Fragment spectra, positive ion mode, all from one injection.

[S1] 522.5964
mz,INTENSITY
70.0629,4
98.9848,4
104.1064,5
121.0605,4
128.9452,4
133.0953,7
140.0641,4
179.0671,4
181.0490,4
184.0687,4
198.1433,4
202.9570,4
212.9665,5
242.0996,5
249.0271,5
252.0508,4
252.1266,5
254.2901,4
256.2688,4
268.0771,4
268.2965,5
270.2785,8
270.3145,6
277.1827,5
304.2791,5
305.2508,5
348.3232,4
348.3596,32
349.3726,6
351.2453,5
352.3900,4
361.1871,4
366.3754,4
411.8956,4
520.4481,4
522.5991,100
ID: Tentative composition C36H76N+. It comes off at 8.5 min.

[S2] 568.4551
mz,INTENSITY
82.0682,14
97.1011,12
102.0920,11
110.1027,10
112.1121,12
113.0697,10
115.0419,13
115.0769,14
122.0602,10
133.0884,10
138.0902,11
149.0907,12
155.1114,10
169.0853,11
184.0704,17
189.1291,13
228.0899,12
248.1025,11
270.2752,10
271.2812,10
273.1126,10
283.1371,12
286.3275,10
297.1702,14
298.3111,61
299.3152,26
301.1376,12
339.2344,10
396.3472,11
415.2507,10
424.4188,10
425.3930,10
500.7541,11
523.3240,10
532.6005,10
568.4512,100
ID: Low-mass fragments fit 122.0602 C7H8NO+, 112.1121 C7H14N+, 102.0920 C5H12NO+, 97.1011 C7H13+. It comes off at 8.9 min.

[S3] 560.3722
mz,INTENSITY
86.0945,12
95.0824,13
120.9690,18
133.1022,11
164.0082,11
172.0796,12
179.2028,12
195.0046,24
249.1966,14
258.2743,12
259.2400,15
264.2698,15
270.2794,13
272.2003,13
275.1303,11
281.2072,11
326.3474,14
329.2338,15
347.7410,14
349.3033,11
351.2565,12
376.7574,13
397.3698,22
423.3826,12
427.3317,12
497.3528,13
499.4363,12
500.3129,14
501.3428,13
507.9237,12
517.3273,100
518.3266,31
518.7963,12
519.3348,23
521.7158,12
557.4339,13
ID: Neutral losses: C3H6 to 518.3266. It comes off at 9.0 min.

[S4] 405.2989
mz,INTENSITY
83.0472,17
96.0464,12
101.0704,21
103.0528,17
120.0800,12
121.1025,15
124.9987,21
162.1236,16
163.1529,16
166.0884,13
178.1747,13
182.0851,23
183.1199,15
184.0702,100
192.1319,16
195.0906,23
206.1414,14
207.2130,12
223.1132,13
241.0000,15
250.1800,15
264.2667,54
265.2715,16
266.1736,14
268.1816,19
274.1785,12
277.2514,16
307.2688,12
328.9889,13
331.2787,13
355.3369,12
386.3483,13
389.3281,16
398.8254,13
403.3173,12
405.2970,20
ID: Low-mass fragments fit 162.1236 C6H16N3O2+, 101.0704 C4H9N2O+. It comes off at 9.0 min.

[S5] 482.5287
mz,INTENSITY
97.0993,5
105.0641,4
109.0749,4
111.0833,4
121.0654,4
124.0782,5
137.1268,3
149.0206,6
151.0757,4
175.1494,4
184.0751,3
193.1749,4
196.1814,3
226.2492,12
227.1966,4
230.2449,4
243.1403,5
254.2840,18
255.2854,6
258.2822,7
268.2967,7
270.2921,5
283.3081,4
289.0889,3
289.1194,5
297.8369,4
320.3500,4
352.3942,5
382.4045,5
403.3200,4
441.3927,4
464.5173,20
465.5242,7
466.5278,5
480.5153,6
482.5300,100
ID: Tentative composition C32H68NO+. A better scan would help confirm this. It comes off at 9.3 min.

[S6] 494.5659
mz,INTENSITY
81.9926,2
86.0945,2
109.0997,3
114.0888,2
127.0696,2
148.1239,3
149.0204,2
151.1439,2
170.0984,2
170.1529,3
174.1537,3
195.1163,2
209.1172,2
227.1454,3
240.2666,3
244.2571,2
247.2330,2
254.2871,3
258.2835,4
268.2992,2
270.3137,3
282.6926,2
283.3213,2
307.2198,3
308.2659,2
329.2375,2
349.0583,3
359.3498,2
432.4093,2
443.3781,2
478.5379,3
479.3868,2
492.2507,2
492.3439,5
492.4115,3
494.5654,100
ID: Tentative composition C34H72N+. It comes off at 9.6 min.

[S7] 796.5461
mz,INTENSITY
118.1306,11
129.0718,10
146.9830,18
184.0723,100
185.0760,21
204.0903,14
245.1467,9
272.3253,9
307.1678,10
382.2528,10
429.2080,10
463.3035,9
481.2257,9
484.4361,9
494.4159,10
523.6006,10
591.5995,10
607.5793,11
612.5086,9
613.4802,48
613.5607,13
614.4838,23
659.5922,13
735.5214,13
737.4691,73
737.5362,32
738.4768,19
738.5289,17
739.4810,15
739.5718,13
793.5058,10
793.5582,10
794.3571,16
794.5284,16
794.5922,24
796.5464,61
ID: Composition C42H80NNaO9P+; not identified further. It comes off at 9.8 min.

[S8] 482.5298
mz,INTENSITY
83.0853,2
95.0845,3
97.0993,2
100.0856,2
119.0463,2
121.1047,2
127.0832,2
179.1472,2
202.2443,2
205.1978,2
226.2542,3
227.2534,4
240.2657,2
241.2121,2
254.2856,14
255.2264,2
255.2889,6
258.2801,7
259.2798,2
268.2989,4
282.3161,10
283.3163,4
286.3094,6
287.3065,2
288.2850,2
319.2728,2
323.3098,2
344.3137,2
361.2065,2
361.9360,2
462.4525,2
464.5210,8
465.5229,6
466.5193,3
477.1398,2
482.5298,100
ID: Tentative composition C32H68NO+. A better scan would help confirm this. It comes off at 9.9 min.

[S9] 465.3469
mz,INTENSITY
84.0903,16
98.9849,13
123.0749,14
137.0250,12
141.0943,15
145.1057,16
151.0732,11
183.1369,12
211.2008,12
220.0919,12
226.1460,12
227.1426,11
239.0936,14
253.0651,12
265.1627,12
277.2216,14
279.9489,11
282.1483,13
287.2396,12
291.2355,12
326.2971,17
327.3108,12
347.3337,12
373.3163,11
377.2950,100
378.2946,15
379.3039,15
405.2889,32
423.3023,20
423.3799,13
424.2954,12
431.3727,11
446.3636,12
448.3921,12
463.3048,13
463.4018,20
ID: Ranked ion formulas (unconfirmed): C30H45N2O2+ (score 0.18, explains 41%). It comes off at 9.9 min.

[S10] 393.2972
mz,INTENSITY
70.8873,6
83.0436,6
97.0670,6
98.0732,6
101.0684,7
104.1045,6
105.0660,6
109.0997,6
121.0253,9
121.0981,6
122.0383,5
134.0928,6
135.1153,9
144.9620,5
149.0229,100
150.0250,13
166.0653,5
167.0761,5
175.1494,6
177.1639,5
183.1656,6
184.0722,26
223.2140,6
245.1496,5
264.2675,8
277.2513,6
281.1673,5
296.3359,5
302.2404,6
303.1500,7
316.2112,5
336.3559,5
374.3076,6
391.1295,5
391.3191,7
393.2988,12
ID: Tentative composition C22H42NaO4+. This spectrum alone may not be enough to confirm it. It comes off at 10.0 min.

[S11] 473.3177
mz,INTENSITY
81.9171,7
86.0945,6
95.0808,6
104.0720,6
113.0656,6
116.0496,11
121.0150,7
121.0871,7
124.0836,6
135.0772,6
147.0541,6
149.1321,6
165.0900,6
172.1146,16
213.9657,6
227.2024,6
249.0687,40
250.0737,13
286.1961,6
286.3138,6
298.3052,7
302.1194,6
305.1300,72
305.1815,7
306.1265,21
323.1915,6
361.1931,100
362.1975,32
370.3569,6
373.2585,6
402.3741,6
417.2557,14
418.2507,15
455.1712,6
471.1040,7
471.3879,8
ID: C29H46O3P+; most likely C29H45O3P as [M+H]+. No structure assigned. Likely class: Benzene and substituted derivatives. A better scan would help confirm this. It comes off at 10.0 min.
Annotated peaks: 149.1321 C11H17+; 249.0687 C13H14O3P+; 305.1300 C17H22O3P+ loss of C12H24; 361.1931 C21H30O3P+ loss of C8H16; 417.2557 C25H38O3P+ loss of C4H8
Possible structures for C29H45O3P [M+H]+ (probability): 0.22 CC(C)(C)c1ccc(OP(C)(=O)Oc2ccc(C(C)(C)C)cc2C(C)(C)C)c(C(C)(C)C)c1; 0.12 bis(2,4-ditert-butylphenyl) methyl phosphite, COP(Oc1ccc(C(C)(C)C)cc1C(C)(C)C)Oc1ccc(C(C)(C)C)cc1C(C)(C)C; 0.10 Cc1cc(C(C)(C)C)c(OP(O)Oc2ccc(C(C)(C)C)cc2C(C)(C)C)c(C(C)(C)C)c1; 0.56 something else

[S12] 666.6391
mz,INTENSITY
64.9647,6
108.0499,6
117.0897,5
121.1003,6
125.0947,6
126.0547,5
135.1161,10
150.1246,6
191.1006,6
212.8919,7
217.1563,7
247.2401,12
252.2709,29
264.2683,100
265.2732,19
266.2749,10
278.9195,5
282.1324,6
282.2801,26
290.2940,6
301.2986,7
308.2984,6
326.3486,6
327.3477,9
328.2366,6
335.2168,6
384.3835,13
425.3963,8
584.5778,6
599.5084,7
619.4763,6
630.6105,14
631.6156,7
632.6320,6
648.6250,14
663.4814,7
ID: Likely the lipid Cer 42:1;O3 (C42H83NO4, [M+H]+). It comes off at 10.0 min.
Annotated peaks: 126.0547 C6H8NO2+; 135.1161 C10H15+; 264.2683 C18H34N+; 282.2801 C18H36NO+; 384.3835 C24H50NO2+; 584.5778 C40H74NO+ loss of C2H10O3

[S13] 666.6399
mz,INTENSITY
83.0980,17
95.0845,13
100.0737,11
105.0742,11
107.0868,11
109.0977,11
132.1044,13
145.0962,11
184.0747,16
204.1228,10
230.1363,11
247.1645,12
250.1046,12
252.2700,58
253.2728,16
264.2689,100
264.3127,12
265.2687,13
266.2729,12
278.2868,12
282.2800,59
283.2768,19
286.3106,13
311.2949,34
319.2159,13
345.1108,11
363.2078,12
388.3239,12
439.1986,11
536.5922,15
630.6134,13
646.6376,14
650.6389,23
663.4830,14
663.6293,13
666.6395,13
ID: Likely the lipid Cer 42:1;O3 (C42H83NO4, [M+H]+). It comes off at 10.7 min.

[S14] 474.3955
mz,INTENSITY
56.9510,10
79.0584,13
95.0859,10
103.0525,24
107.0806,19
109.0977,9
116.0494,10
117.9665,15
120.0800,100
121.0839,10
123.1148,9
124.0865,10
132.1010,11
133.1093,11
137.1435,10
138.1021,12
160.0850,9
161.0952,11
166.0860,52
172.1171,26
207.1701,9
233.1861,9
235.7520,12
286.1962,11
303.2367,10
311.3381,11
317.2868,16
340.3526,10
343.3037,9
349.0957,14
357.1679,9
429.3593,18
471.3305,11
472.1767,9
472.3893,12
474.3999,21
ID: Composition C30H52NO3+; not identified further. It comes off at 10.7 min.

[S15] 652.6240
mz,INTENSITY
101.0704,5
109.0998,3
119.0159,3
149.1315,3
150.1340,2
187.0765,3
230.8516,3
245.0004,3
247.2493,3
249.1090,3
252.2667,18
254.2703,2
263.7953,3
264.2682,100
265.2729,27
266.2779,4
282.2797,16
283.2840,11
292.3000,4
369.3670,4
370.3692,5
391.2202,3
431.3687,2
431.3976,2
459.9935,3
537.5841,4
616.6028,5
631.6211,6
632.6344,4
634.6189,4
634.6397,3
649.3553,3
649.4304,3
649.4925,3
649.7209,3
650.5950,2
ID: C41H82NO4+; most likely C41H81NO4 as [M+H]+. No structure assigned. Likely class: Sphingolipids. It comes off at 11.1 min.
Annotated peaks: 264.2682 C18H34N+; 282.2797 C18H36NO+; 292.3000 C20H38N+; 370.3692 C23H48NO2+; 616.6028 C41H78NO2+ loss of 2 H2O

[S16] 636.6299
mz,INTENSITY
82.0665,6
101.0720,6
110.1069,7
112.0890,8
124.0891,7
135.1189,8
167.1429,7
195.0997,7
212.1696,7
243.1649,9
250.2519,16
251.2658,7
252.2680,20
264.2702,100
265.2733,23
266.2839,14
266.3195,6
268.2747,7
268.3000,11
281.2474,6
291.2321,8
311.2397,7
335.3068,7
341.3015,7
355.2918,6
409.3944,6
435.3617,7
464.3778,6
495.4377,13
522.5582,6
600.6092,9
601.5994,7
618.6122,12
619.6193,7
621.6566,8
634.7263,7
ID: C41H82NO3+; most likely C41H81NO3 as [M+H]+. No structure assigned. Likely class: Sphingolipids. It comes off at 11.3 min.
Annotated peaks: 167.1429 C11H19O+; 252.2680 C17H34N+; 264.2702 C18H34N+; 266.2839 C18H36N+; 268.3000 C18H38N+; 281.2474 C18H33O2+; 291.2321 C19H31O2+; 600.6092 C41H78NO+ loss of 2 H2O

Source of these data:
Source: Homo sapiens sputum microbiota with fermented food microbes
Mass spectrometer: maXis
Sample metadata: treatment: co-culture with fermented food FF10; material: cystic fibrosis sputum
Study: CF Sputum vs. Food
Accession: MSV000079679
